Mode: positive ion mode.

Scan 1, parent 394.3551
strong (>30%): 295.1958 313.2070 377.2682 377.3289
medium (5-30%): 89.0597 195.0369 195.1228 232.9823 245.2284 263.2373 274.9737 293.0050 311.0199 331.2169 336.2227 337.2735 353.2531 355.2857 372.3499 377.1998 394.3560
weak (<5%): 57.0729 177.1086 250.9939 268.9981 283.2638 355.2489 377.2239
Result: Neutral losses: NH3 to 377.3289. Low-mass fragments fit 89.0597 C4H9O2+. RT 2.3 min.

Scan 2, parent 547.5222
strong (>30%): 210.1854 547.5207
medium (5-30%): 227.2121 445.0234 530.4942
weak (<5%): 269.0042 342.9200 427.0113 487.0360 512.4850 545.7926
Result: Ranked ion formulas (unconfirmed): C35H67N2O2+ (score 0.76, explains 46%). Under C35H67N2O2+: assigned ions: 530.4942 C35H64NO2+, 227.2121 C13H27N2O+, 210.1854 C13H24NO+. RT 4.9 min.

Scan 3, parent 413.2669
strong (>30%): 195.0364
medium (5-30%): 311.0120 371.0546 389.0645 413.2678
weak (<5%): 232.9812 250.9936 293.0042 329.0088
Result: Ranked ion formulas (unconfirmed): C19H42O7P+ (score 0.18, explains 33%). RT 4.3 min.

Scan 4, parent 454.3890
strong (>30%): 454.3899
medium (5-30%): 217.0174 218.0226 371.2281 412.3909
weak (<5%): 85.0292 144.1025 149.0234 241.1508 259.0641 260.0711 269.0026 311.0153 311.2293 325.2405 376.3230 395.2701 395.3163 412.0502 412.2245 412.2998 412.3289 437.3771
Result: Neutral losses: C3H9N to 395.3163. Low-mass fragments fit 85.0292 C4H5O2+. RT 2.5 min.

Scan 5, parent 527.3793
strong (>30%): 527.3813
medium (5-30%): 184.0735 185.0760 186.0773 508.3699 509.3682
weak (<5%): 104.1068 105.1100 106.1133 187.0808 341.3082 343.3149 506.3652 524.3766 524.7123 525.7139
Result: Neutral losses: H2O to 509.3682. Low-mass fragments fit 104.1068 C5H14NO+. RT 2.4 min.

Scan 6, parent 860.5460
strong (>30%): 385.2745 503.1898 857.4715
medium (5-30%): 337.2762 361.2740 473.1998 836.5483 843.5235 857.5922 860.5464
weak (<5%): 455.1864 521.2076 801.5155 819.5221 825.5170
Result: Tentative composition C48H79NO10P+. RT 4.6 min.

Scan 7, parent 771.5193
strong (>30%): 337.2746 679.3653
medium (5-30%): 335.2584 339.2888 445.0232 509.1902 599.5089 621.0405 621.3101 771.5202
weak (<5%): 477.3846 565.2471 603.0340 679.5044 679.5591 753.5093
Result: Tentative composition C42H76O10P+. RT 4.7 min.
Peak formulas, by exact mass: 335.2584 = C21H35O3+; 337.2746 = C21H37O3+; 339.2888 = C21H39O3+; 753.5093 = C42H74O9P+ (H2O lost); 771.5202 = C42H76O10P+ (precursor)

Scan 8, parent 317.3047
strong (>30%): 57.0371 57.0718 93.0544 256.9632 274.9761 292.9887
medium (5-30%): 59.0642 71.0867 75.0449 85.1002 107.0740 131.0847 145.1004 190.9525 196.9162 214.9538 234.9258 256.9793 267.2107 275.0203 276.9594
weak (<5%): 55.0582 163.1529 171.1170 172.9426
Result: Low-mass fragments fit 93.0544 C3H9O3+, 75.0449 C3H7O2+. RT 3.3 min.

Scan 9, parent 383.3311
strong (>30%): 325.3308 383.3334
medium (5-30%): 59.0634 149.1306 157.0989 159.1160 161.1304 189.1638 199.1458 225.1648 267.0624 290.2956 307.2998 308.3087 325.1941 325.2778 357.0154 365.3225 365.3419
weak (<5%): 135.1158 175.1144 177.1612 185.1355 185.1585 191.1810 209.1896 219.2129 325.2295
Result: Tentative composition C27H43O+. RT 4.0 min.

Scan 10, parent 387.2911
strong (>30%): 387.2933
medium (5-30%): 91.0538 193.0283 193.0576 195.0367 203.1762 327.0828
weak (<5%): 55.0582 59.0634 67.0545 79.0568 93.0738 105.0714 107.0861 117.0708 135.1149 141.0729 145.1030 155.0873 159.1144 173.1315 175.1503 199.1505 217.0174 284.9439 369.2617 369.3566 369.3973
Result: Low-mass fragments fit 117.0708 C9H9+, 107.0861 C8H11+, 91.0538 C7H7+, 67.0545 C5H7+. Often a marker: 91.0538 (benzyl or tropylium); isomers are possible. RT 4.9 min.

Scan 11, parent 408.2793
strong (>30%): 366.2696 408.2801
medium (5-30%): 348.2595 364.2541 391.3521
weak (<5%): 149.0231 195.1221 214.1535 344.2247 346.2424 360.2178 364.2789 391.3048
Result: Neutral losses: C2H2O to 366.2696, C2H4O2 to 348.2595. Ranked ion formulas (unconfirmed): C20H42NO5S+ (score 0.18, explains 58%). RT 3.6 min.

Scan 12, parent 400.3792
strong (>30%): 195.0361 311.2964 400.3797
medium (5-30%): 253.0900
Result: Composition C24H50NO3+; not identified further. RT 3.1 min.

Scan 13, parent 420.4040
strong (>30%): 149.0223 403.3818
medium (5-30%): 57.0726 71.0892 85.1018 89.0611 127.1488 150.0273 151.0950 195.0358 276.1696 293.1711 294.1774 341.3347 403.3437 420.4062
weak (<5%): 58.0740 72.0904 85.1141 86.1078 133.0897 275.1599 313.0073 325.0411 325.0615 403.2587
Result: Low-mass fragments fit 127.1488 C9H19+, 85.1018 C6H13+. RT 4.7 min.

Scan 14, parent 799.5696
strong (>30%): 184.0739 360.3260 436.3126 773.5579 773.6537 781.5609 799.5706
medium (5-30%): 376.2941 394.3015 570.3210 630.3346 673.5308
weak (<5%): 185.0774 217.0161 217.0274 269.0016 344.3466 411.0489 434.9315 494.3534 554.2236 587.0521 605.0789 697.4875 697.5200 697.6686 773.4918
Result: Tentatively the lipid PC 36:4;O (C44H80NO9P, [M+H]+). What was isolated is the M+1 isotope of that ion. (p = 0.55). RT 4.5 min.

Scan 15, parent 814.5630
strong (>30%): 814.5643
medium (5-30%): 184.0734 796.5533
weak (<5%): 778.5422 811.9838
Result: Tentative composition C44H81NO10P+. Class: Glycerophospholipids. (p = 0.83). RT 3.8 min.
Peak formulas, by exact mass: 184.0734 = C5H15NO4P+; 796.5533 = C44H79NO9P+ (H2O lost); 814.5643 = C44H81NO10P+ (precursor)

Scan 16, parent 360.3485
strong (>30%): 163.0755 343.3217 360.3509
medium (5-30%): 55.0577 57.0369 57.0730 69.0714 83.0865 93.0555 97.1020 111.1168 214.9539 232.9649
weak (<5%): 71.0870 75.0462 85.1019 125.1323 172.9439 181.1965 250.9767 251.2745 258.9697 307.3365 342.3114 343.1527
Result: Tentatively the lipid MG O-18:1 (C21H42O3, [M+NH4]+). (p = 0.65). RT 3.5 min.
Peak formulas, by exact mass: 83.0865 = C6H11+; 93.0555 = C3H9O3+; 97.1020 = C7H13+; 111.1168 = C8H15+; 251.2745 = C18H35+ (C3H11NO3 lost); 343.3217 = C21H43O3+ (NH3 lost); 360.3509 = C21H46NO3+ (precursor)

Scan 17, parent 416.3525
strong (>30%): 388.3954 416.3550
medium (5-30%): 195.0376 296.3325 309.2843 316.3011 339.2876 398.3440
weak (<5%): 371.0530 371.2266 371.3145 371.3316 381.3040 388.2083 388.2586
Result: Tentative composition C27H46NO2+. Some main peaks are unassigned, so the spectrum may be mixed. RT 3.4 min.

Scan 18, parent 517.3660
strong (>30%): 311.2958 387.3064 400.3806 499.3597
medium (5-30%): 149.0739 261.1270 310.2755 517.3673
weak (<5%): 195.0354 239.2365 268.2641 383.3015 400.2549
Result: Ion C27H53N2O5S+, likely [M+H]+ of C27H52N2O5S; structure open. Class: Fatty Acyls. (p = 0.89). RT 3.1 min.
Ranked candidates for C27H52N2O5S [M+H]+: 17% CCCCCCCCCCCCCCCC(=O)SCCNC(=O)CCNC(=O)C(O)C(C)(C)CO (in silico); 83% none of these
Peak formulas, by exact mass: 149.0739 = C5H13N2OS+; 239.2365 = C16H31O+; 268.2641 = C17H34NO+; 310.2755 = C19H36NO2+; 311.2958 = C20H39O2+; 387.3064 = C21H43N2O2S+ (C6H10O3 lost); 400.3806 = C24H50NO3+ (C3H3NO2S lost); 499.3597 = C27H51N2O4S+ (H2O lost); 517.3673 = C27H53N2O5S+ (precursor)

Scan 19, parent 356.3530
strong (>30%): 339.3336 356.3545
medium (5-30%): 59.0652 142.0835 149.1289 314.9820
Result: Composition C22H46NO2+; not identified further. RT 4.3 min.

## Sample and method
Organism or sample type: Rattus norvegicus
Preparation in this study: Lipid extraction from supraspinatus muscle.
Health: rotator cuff tear
Time: 10 days after surgery
Setting: right shoulder
Material: supraspinatus muscle
Title: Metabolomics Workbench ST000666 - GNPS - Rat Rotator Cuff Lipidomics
Keywords: Metabolomics Workbench, ST000666, MS analysis
Accession: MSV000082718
